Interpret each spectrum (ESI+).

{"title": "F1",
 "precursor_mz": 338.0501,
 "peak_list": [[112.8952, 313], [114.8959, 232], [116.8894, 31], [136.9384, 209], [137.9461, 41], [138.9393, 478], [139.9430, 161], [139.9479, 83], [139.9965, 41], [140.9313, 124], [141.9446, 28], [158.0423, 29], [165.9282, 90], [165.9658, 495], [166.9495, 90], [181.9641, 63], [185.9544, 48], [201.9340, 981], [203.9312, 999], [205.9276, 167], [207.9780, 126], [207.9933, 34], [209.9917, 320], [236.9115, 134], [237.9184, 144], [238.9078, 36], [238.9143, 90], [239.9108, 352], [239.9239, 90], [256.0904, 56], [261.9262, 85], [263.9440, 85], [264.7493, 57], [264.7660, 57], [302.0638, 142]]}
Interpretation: Reads as inorganic or metal-containing ion. This scan alone may not settle the call. Retention time: 0.4 min.

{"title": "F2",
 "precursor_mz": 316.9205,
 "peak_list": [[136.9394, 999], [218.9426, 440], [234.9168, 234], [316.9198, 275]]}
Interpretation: Reads as salt cluster ion (C4H9O8PNaK2+). Retention time: 0.4 min.

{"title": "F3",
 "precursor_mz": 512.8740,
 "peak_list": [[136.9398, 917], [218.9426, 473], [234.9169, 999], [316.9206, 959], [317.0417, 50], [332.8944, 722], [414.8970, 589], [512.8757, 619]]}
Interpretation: Reads as inorganic or metal-containing ion. Retention time: 0.4 min.

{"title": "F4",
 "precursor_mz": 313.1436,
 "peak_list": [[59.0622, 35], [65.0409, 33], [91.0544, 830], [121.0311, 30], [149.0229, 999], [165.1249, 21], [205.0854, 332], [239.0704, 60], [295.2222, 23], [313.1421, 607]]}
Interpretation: Likely Benzyl butyl phthalate, CCCCOC(=O)c1ccccc1C(=O)OCc1ccccc1 or a close isomer (C19H20O4, [M+H]+). Class: Benzene and substituted derivatives. Retention time: 0.1 min.
Annotated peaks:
  313.1421 precursor
  239.0704 C15H11O3+ (loss of C4H10O)
  205.0854 C12H13O3+ (loss of C7H8O)
  149.0229 C8H5O3+ (loss of C11H16O)
  91.0544 C7H7+
Possible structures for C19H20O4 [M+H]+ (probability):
  Benzyl butyl phthalate, CCCCOC(=O)c1ccccc1C(=O)OCc1ccccc1 45%
  something else 55%

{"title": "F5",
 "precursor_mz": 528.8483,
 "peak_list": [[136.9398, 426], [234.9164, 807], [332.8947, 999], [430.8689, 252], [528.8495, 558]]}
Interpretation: Reads as inorganic or metal-containing ion. Retention time: 0.5 min.

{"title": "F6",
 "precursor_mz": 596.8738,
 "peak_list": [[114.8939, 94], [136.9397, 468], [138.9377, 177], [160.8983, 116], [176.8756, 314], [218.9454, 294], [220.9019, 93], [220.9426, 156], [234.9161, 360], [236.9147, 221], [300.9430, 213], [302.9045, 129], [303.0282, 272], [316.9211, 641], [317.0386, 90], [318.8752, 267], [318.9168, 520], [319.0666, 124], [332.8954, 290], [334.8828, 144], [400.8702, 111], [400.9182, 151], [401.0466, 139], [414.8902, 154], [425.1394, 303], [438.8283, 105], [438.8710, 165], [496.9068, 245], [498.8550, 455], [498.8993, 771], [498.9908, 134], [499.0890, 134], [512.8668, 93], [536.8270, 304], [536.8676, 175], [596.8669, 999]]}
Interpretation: Reads as inorganic or metal-containing ion. Retention time: 0.5 min.

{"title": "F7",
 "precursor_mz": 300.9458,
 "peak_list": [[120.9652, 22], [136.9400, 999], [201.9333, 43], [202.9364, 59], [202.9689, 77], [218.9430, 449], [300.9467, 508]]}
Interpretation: Reads as inorganic or metal-containing ion. Retention time: 0.4 min.

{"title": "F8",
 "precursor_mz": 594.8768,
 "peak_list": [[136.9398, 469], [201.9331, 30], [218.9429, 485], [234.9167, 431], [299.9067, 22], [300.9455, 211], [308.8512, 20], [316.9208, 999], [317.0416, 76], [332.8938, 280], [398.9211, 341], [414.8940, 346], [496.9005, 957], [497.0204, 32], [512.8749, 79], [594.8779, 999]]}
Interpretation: Reads as inorganic or metal-containing ion. Retention time: 0.4 min.

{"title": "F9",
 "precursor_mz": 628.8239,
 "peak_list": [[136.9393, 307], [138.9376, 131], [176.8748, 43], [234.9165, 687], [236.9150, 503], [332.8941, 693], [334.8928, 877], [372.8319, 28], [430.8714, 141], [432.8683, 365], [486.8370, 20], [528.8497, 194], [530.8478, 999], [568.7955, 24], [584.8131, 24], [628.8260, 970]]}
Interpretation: Reads as inorganic or metal-containing ion. Retention time: 0.4 min.

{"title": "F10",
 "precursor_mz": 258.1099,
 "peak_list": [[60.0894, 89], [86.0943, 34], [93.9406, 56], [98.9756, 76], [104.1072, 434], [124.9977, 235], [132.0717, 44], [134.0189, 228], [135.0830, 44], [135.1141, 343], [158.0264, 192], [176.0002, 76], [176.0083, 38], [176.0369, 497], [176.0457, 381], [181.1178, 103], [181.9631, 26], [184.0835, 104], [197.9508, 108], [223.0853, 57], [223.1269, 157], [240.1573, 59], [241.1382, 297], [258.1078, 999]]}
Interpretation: Best ion formula, uncertain: C8H21NO6P+. Retention time: 0.4 min.

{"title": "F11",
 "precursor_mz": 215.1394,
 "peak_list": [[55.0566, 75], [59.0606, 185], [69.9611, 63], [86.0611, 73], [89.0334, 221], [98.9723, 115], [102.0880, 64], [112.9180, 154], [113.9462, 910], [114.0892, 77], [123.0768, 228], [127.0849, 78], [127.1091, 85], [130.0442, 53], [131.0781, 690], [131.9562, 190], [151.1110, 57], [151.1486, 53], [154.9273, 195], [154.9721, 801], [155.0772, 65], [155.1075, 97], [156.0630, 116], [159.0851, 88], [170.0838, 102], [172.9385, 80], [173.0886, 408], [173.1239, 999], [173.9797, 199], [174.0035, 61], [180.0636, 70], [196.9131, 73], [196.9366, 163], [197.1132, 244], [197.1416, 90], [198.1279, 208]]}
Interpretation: Small ions: 155.1075 C9H15O2+, 151.1486 C11H19+, 86.0611 C4H8NO+, 59.0606 C2H7N2+. No confident formula. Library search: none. Retention time: 0.2 min.

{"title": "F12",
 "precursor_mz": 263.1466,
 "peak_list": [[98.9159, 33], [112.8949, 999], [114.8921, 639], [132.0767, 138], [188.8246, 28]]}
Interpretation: Best ion formula, uncertain: C8H19N6O4+. This ion alone may not settle the call. Much of the strong signal is not assigned to this ion. Retention time: 0.4 min.

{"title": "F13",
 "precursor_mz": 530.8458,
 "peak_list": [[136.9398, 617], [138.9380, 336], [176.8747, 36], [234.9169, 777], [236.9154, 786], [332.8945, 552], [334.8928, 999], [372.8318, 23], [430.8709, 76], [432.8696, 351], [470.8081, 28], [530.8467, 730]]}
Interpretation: Reads as inorganic or metal-containing ion. Retention time: 0.4 min.

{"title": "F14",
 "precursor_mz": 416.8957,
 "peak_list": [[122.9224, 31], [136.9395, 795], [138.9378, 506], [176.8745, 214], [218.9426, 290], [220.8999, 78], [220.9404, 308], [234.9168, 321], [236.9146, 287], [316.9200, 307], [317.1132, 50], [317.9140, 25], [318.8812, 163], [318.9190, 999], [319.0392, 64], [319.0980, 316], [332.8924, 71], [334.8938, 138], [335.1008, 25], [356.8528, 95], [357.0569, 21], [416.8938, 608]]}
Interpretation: Reads as inorganic or metal-containing ion. Retention time: 0.5 min.

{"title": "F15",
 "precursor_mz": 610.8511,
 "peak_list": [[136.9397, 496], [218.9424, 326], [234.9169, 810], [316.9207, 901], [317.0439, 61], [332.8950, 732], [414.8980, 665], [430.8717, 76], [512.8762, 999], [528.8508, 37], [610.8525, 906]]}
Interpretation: Reads as inorganic or metal-containing ion. Retention time: 0.4 min.

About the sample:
Organism: Mus musculus
Health: muscular dystrophy model
Method: positive mode
Genotype: mdx/mTR mutant
Material: tibialis anterior skeletal muscle
Dataset: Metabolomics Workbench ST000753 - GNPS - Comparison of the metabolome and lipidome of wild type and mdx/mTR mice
